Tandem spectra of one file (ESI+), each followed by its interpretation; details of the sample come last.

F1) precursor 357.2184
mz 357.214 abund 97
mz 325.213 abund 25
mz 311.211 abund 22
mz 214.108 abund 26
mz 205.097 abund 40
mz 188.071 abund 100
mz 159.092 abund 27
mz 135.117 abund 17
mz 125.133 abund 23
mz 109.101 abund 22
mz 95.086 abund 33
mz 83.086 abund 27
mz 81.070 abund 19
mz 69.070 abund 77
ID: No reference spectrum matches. Formula candidates: C21H29N2O3+ (90% of fragment height). Low-mass fragments fit 159.092 C10H11N2+, 135.117 C10H15+, 125.133 C9H17+, 109.101 C8H13+, 95.086 C7H11+, 83.086 C6H11+, 81.070 C6H9+, 69.070 C5H9+. Possible markers: 159.092 (tryptophan immonium). Retention 5.8 min.

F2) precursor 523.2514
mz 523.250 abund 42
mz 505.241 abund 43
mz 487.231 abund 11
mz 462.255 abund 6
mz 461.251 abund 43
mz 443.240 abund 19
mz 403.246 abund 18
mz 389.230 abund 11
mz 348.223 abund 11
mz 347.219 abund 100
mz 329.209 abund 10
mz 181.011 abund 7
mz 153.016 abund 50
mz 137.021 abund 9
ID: Best ion formula, uncertain: C25H40NaO10+. (p = 0.86). Retention 6.0 min.
Annotated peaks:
- m/z 523.250 precursor
- m/z 505.241 C25H38NaO9+ (H2O lost)
- m/z 461.251 C24H38NaO7+ (CH2O3 lost)
- m/z 443.240 C24H36NaO6+ (CH4O4 lost)
- m/z 403.246 C22H36NaO5+ (C3H4O5 lost)
- m/z 389.230 C21H34NaO5+ (C4H6O5 lost)
- m/z 347.219 C19H32NaO4+ (C6H8O6 lost)
- m/z 329.209 C19H30NaO3+ (C6H10O7 lost)
- m/z 181.011 C6H6NaO5+
- m/z 153.016 C5H6NaO4+
- m/z 137.021 C5H6NaO3+

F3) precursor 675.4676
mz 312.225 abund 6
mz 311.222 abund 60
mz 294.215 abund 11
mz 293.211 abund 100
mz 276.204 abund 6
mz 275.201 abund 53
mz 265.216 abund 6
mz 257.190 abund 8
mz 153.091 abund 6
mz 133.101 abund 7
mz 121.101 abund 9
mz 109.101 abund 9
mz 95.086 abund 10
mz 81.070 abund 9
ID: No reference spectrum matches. No confident formula. Low-mass fragments fit 133.101 C10H13+, 109.101 C8H13+, 95.086 C7H11+, 81.070 C6H9+. Retention 5.7 min.

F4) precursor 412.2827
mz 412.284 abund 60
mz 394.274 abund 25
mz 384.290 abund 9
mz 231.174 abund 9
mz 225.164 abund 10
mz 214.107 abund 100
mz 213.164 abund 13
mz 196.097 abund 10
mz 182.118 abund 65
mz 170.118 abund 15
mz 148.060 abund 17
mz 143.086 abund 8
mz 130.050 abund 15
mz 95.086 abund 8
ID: Composition C26H38NO3+; not identified further. Class: Prenol lipids. (p = 0.99). Retention 7.3 min.
Annotated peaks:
- m/z 412.284 precursor
- m/z 394.274 C26H36NO2+ (H2O lost)
- m/z 384.290 C25H38NO2+ (CO lost)
- m/z 231.174 C16H23O+ (C10H15NO2 lost)
- m/z 225.164 C17H21+ (C9H17NO3 lost)
- m/z 213.164 C16H21+ (C10H17NO3 lost)
- m/z 196.097 C10H14NO3+
- m/z 182.118 C10H16NO2+
- m/z 170.118 C9H16NO2+
- m/z 143.086 C11H11+
- m/z 130.050 C5H8NO3+
- m/z 95.086 C7H11+

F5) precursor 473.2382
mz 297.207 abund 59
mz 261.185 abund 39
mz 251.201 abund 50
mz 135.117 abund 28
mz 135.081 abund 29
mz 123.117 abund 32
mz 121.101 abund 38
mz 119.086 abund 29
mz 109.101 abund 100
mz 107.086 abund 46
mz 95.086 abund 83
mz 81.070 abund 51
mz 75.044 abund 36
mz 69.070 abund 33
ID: Best ion formula, uncertain: C23H37O10+. (p = 0.85). Retention 5.1 min.
Annotated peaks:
- m/z 297.207 C17H29O4+ (C6H8O6 lost)
- m/z 261.185 C17H25O2+
- m/z 251.201 C16H27O2+
- m/z 135.117 C10H15+
- m/z 135.081 C9H11O+
- m/z 119.086 C9H11+
- m/z 109.101 C8H13+
- m/z 107.086 C8H11+
- m/z 95.086 C7H11+
- m/z 81.070 C6H9+
- m/z 75.044 C3H7O2+
- m/z 69.070 C5H9+

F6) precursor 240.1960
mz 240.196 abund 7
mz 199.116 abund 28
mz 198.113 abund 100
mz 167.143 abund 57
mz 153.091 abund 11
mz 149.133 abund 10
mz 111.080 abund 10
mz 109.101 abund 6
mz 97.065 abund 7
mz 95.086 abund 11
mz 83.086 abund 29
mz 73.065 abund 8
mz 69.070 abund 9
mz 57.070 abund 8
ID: Composition C14H26NO2+; not identified further. This ion alone may not settle the call. Much of the strong signal is not assigned to this ion. Retention 5.6 min.

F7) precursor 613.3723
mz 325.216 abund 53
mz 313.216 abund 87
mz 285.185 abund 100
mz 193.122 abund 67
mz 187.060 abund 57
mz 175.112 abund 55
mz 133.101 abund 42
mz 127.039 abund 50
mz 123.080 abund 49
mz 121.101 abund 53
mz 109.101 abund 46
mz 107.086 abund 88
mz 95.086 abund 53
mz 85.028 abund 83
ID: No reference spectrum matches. Formula candidates: C36H53O8+ (100% of fragment height). Low-mass fragments fit 133.101 C10H13+, 127.039 C6H7O3+, 123.080 C8H11O+, 109.101 C8H13+, 107.086 C8H11+, 95.086 C7H11+, 85.028 C4H5O2+. Retention 6.0 min.

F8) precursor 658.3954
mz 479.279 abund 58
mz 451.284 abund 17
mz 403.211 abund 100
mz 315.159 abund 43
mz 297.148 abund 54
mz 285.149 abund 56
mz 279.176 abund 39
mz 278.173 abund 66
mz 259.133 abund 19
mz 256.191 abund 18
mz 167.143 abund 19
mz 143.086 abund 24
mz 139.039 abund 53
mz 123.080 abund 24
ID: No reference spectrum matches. Formula candidates: C37H56NO9+ (91% of fragment height). Assuming C37H56NO9+: assigned ions: 479.279 C30H39O5+, 451.284 C29H39O4+, 403.211 C23H31O6+, 315.159 C19H23O4+, 297.148 C19H21O3+, 285.149 C18H21O3+, 259.133 C16H19O3+, 256.191 C14H26NO3+, 167.143 C11H19O+, 143.086 C11H11+, 139.039 C7H7O3+, 123.080 C8H11O+. Retention 5.2 min.

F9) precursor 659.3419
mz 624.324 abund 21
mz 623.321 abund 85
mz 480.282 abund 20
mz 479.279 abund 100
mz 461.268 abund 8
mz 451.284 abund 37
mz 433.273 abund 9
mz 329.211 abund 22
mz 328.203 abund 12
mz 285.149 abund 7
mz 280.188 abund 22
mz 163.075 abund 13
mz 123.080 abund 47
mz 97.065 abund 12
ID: Best ion formula, uncertain: C36H51O11+. (p = 0.89). Retention 5.2 min.
Annotated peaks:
- m/z 623.321 C36H47O9+ (2 H2O lost)
- m/z 479.279 C30H39O5+ (C6H12O6 lost)
- m/z 461.268 C30H37O4+ (C6H14O7 lost)
- m/z 451.284 C29H39O4+
- m/z 433.273 C29H37O3+
- m/z 329.211 C21H29O3+
- m/z 328.203 C21H28O3+•
- m/z 285.149 C18H21O3+
- m/z 163.075 C10H11O2+
- m/z 123.080 C8H11O+
- m/z 97.065 C6H9O+

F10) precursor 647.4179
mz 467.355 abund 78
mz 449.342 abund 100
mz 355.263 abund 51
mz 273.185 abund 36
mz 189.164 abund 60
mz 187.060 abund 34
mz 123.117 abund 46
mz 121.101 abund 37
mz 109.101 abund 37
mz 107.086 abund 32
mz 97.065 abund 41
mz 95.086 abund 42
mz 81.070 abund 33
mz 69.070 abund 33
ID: Likely formula C37H58O9 ([M+H]+, ion C37H59O9+). (p = 0.81). Retention 5.5 min.
Annotated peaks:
- m/z 449.342 C31H45O2+ (C6H14O7 lost)
- m/z 355.263 C24H35O2+
- m/z 273.185 C18H25O2+
- m/z 189.164 C14H21+
- m/z 187.060 C8H11O5+
- m/z 109.101 C8H13+
- m/z 107.086 C8H11+
- m/z 97.065 C6H9O+
- m/z 95.086 C7H11+
- m/z 81.070 C6H9+
- m/z 69.070 C5H9+

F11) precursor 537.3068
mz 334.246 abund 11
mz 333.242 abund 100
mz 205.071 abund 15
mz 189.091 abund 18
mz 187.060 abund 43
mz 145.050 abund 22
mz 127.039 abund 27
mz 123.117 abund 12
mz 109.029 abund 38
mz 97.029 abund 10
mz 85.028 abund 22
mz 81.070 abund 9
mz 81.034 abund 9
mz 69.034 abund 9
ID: Best ion formula, uncertain: C29H45O9+. (p = 0.73). Retention 5.7 min.
Structure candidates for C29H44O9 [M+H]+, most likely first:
- 0.31 Actodigin, CC12CCC(OC3OC(CO)C(O)C(O)C3O)CC1CCC1C2CCC2(C)C(C3=CCOC3=O)CCC12O
- 0.69 not listed
Annotated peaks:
- m/z 333.242 C21H33O3+
- m/z 205.071 C8H13O6+
- m/z 189.091 C12H13O2+
- m/z 187.060 C8H11O5+
- m/z 145.050 C6H9O4+
- m/z 127.039 C6H7O3+
- m/z 109.029 C6H5O2+
- m/z 97.029 C5H5O2+
- m/z 85.028 C4H5O2+
- m/z 81.070 C6H9+
- m/z 81.034 C5H5O+
- m/z 69.034 C4H5O+

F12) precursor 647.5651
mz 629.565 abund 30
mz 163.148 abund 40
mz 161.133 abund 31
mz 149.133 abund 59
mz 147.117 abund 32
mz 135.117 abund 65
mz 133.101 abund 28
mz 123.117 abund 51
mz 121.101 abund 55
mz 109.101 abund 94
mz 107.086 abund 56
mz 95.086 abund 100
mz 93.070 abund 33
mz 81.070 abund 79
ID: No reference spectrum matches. Formula candidates: C38H79O5S+ (96% of fragment height). Low-mass fragments fit 163.148 C12H19+, 161.133 C12H17+, 149.133 C11H17+, 147.117 C11H15+, 135.117 C10H15+, 133.101 C10H13+, 109.101 C8H13+, 107.086 C8H11+, 95.086 C7H11+, 93.070 C7H9+, 81.070 C6H9+. Retention 7.2 min.

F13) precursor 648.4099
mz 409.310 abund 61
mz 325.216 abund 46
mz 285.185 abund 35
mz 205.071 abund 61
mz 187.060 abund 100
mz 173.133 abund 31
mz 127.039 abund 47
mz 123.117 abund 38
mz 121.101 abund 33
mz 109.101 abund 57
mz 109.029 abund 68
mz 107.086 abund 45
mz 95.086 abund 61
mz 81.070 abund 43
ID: Best ion formula, uncertain: C36H58NO9+. (p = 0.80). Retention 6.6 min.
Annotated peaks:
- m/z 409.310 C28H41O2+
- m/z 325.216 C22H29O2+
- m/z 285.185 C19H25O2+
- m/z 205.071 C8H13O6+
- m/z 187.060 C8H11O5+
- m/z 173.133 C13H17+
- m/z 127.039 C6H7O3+
- m/z 109.101 C8H13+
- m/z 109.029 C6H5O2+
- m/z 107.086 C8H11+
- m/z 95.086 C7H11+
- m/z 81.070 C6H9+

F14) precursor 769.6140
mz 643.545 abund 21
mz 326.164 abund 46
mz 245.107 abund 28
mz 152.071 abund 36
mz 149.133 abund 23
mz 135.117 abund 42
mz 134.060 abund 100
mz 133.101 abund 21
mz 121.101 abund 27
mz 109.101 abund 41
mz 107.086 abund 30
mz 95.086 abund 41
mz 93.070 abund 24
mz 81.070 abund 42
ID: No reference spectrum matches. No confident formula. Low-mass fragments fit 152.071 C8H10NO2+, 149.133 C11H17+, 135.117 C10H15+, 133.101 C10H13+, 109.101 C8H13+, 107.086 C8H11+, 95.086 C7H11+, 93.070 C7H9+, 81.070 C6H9+. Retention 5.4 min.

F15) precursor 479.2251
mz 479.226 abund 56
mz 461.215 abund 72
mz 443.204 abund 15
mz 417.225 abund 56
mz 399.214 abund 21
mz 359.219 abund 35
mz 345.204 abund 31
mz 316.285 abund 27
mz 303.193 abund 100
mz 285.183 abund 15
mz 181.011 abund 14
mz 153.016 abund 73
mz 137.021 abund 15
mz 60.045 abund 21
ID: Best ion formula, uncertain: C23H36NaO9+. (p = 0.61). Retention 5.3 min.
Annotated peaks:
- m/z 479.226 precursor
- m/z 461.215 C23H34NaO8+ (H2O lost)
- m/z 417.225 C22H34NaO6+ (CH2O3 lost)
- m/z 399.214 C22H32NaO5+ (CH4O4 lost)
- m/z 359.219 C20H32NaO4+ (C3H4O5 lost)
- m/z 345.204 C19H30NaO4+ (C4H6O5 lost)
- m/z 303.193 C17H28NaO3+ (C6H8O6 lost)
- m/z 285.183 C17H26NaO2+ (C6H10O7 lost)
- m/z 181.011 C6H6NaO5+
- m/z 153.016 C5H6NaO4+
- m/z 137.021 C5H6NaO3+

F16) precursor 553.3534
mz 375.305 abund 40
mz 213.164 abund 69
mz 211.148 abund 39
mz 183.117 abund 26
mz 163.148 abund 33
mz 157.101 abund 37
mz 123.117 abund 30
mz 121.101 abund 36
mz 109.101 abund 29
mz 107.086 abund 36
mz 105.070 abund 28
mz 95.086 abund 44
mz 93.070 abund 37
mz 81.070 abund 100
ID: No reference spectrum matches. Formula candidates: C34H49O6+ (100% of fragment height). Assuming C34H49O6+: assigned ions: 375.305 C28H39+, 213.164 C16H21+, 211.148 C16H19+, 183.117 C14H15+, 163.148 C12H19+, 157.101 C12H13+, 109.101 C8H13+, 107.086 C8H11+, 105.070 C8H9+, 95.086 C7H11+, 93.070 C7H9+, 81.070 C6H9+. Retention 6.5 min.

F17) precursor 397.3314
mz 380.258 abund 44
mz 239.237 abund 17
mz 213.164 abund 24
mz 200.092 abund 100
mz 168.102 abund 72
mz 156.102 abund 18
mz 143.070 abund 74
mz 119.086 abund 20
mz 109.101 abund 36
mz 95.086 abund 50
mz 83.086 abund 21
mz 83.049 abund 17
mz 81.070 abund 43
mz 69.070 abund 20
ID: Best ion formula, uncertain: C24H45O4+. A better scan would help confirm this. (p = 0.80). Retention 7.5 min.
Annotated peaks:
- m/z 239.237 C16H31O+ (C8H14O3 lost)
- m/z 213.164 C16H21+ (C8H24O4 lost)
- m/z 143.070 C7H11O3+
- m/z 119.086 C9H11+
- m/z 109.101 C8H13+
- m/z 95.086 C7H11+
- m/z 83.086 C6H11+
- m/z 83.049 C5H7O+
- m/z 81.070 C6H9+
- m/z 69.070 C5H9+

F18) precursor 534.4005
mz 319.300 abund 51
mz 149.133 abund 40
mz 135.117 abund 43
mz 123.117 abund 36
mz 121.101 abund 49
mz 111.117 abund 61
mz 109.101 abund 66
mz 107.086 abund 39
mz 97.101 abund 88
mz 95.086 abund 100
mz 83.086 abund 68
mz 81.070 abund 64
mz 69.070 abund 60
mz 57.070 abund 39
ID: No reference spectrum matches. Formula candidates: C28H56NO8+ (91% of fragment height). Assuming C28H56NO8+: main product ions: 149.133 C11H17+, 135.117 C10H15+, 111.117 C8H15+, 109.101 C8H13+, 107.086 C8H11+, 97.101 C7H13+, 95.086 C7H11+, 83.086 C6H11+, 81.070 C6H9+, 69.070 C5H9+, 57.070 C4H9+. Retention 6.7 min.

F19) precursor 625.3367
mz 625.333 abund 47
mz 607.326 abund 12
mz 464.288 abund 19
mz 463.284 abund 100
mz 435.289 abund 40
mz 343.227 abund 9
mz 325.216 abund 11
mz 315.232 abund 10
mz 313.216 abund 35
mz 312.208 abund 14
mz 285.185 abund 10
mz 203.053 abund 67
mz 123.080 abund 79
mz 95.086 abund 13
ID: Best ion formula, uncertain: C36H49O9+. This ion alone may not settle the call. (p = 0.74). Retention 5.6 min.
Annotated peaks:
- m/z 625.333 precursor
- m/z 607.326 C36H47O8+ (H2O lost)
- m/z 463.284 C30H39O4+ (C6H10O5 lost)
- m/z 435.289 C29H39O3+ (C7H10O6 lost)
- m/z 343.227 C22H31O3+
- m/z 325.216 C22H29O2+
- m/z 315.232 C21H31O2+
- m/z 313.216 C21H29O2+
- m/z 312.208 C21H28O2+•
- m/z 285.185 C19H25O2+
- m/z 123.080 C8H11O+
- m/z 95.086 C7H11+

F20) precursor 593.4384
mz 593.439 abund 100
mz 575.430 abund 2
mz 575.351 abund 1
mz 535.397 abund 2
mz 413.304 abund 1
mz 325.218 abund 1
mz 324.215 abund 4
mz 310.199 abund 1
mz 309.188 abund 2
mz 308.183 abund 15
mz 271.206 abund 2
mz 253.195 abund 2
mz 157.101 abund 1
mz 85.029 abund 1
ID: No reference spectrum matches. No confident formula. Low-mass fragments fit 157.101 C12H13+, 85.029 C4H5O2+. Retention 5.0 min.

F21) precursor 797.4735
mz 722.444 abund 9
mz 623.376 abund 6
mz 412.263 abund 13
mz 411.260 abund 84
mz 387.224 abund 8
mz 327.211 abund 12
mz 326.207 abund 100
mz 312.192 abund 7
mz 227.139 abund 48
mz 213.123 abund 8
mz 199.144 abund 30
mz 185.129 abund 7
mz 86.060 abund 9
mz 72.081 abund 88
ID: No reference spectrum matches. No confident formula. Low-mass fragments fit 86.060 C4H8NO+, 72.081 C4H10N+. Retention 7.7 min.

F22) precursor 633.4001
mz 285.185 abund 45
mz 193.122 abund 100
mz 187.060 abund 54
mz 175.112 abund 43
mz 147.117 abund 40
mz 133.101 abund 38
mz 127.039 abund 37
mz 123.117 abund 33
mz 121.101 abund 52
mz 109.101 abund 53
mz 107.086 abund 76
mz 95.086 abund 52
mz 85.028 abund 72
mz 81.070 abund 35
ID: Likely formula C36H56O9 ([M+H]+, ion C36H57O9+). (p = 0.72). Retention 5.9 min.
Annotated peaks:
- m/z 285.185 C19H25O2+
- m/z 193.122 C12H17O2+
- m/z 187.060 C8H11O5+
- m/z 175.112 C12H15O+
- m/z 147.117 C11H15+
- m/z 133.101 C10H13+
- m/z 127.039 C6H7O3+
- m/z 109.101 C8H13+
- m/z 107.086 C8H11+
- m/z 95.086 C7H11+
- m/z 85.028 C4H5O2+
- m/z 81.070 C6H9+

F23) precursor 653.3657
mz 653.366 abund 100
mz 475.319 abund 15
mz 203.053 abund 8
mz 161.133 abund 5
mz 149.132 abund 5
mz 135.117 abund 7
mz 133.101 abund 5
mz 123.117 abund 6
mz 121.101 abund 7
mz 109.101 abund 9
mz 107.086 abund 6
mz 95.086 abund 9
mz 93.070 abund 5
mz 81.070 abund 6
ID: Best ion formula, uncertain: C36H54NaO9+. (p = 0.59). Retention 5.5 min.
Annotated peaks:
- m/z 653.366 precursor
- m/z 475.319 C30H44NaO3+ (C6H10O6 lost)
- m/z 203.053 C6H12NaO6+
- m/z 161.133 C12H17+
- m/z 149.132 C11H17+
- m/z 135.117 C10H15+
- m/z 133.101 C10H13+
- m/z 109.101 C8H13+
- m/z 107.086 C8H11+
- m/z 95.086 C7H11+
- m/z 93.070 C7H9+
- m/z 81.070 C6H9+

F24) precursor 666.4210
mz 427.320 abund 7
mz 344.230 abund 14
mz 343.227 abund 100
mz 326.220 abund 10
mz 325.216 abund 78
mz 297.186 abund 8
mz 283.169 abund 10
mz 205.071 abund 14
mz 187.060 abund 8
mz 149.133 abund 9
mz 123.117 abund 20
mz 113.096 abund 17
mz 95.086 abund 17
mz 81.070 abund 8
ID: Likely formula C36H56O10 ([M+NH4]+, ion C36H60NO10+). (p = 0.79). Retention 6.6 min.
Structure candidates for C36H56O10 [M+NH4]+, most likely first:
- 0.33 CC(=O)OC1CC2OC(=O)CC3C(CCC4(C)C(C(C)C(OC(C)=O)C(OC(C)=O)C(C)C(C)C)CCC34)C2(C)CC1OC(C)=O
- 0.04 CC(=O)OC1CC2C(=O)OCC3C(CCC4(C)C(C(C)C(OC(C)=O)C(OC(C)=O)C(C)C(C)C)CCC34)C2(C)CC1OC(C)=O
- 0.63 not listed
Annotated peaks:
- m/z 427.320 C28H43O3+
- m/z 343.227 C22H31O3+
- m/z 325.216 C22H29O2+
- m/z 297.186 C20H25O2+
- m/z 283.169 C19H23O2+
- m/z 205.071 C8H13O6+
- m/z 187.060 C8H11O5+
- m/z 149.133 C11H17+
- m/z 113.096 C7H13O+
- m/z 95.086 C7H11+
- m/z 81.070 C6H9+

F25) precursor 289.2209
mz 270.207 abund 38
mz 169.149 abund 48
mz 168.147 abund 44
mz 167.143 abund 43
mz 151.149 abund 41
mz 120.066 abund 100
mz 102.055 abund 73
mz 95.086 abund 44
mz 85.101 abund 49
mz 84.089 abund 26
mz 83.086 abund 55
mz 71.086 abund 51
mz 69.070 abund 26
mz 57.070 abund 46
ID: Best ion formula, uncertain: C15H30NO4+. The selected precursor is its M+1 isotope peak. (p = 0.66). Retention 5.0 min.

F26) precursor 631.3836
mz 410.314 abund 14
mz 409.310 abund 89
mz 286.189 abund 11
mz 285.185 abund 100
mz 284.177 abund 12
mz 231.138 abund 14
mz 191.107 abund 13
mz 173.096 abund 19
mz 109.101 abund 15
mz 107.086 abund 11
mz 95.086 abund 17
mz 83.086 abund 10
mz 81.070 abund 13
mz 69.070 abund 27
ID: Best ion formula, uncertain: C36H55O9+. (p = 0.65). Retention 6.8 min.
Annotated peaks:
- m/z 409.310 C28H41O2+
- m/z 285.185 C19H25O2+
- m/z 284.177 C19H24O2+•
- m/z 231.138 C15H19O2+
- m/z 191.107 C12H15O2+
- m/z 173.096 C12H13O+
- m/z 109.101 C8H13+
- m/z 107.086 C8H11+
- m/z 95.086 C7H11+
- m/z 83.086 C6H11+
- m/z 81.070 C6H9+
- m/z 69.070 C5H9+

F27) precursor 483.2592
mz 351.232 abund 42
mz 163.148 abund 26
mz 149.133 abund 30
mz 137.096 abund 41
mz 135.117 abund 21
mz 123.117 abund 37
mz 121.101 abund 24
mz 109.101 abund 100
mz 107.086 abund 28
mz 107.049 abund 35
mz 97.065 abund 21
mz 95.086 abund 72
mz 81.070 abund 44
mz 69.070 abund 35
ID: Best ion formula, uncertain: C25H39O9+. This ion alone may not settle the call. (p = 0.74). Retention 6.1 min.
Annotated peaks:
- m/z 351.232 C24H31O2+ (CH8O7 lost)
- m/z 163.148 C12H19+
- m/z 149.133 C11H17+
- m/z 137.096 C9H13O+
- m/z 135.117 C10H15+
- m/z 109.101 C8H13+
- m/z 107.086 C8H11+
- m/z 107.049 C7H7O+
- m/z 97.065 C6H9O+
- m/z 95.086 C7H11+
- m/z 81.070 C6H9+
- m/z 69.070 C5H9+

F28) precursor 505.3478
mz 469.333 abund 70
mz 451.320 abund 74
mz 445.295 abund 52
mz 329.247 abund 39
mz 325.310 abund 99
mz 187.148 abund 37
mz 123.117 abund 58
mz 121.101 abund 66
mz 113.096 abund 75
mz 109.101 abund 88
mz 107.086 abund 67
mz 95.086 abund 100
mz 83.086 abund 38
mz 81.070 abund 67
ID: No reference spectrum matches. Formula candidates: C25H49N2O8+ (80% of fragment height). Low-mass fragments fit 113.096 C7H13O+, 109.101 C8H13+, 107.086 C8H11+, 95.086 C7H11+, 83.086 C6H11+, 81.070 C6H9+. Retention 5.6 min.

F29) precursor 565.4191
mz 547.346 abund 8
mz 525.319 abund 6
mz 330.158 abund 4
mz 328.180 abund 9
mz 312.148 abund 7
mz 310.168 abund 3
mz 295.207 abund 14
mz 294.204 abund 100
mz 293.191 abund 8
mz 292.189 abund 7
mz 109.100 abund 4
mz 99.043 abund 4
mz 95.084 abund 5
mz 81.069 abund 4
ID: Best ion formula, uncertain: C30H58N2NaO6+. (p = 0.59). Retention 5.3 min.
Annotated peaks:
- m/z 294.204 C15H29NNaO3+
- m/z 292.189 C15H27NNaO3+

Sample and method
Source: Alternaria
Instrument: Q Exactive
Method: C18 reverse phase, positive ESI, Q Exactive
Time: 3 weeks
Material: fungal culture extract
Extract: ethyl acetate
Title: Chemical and Genetic Fungal Diversity
Keywords: LCMS, ALTERNARIA
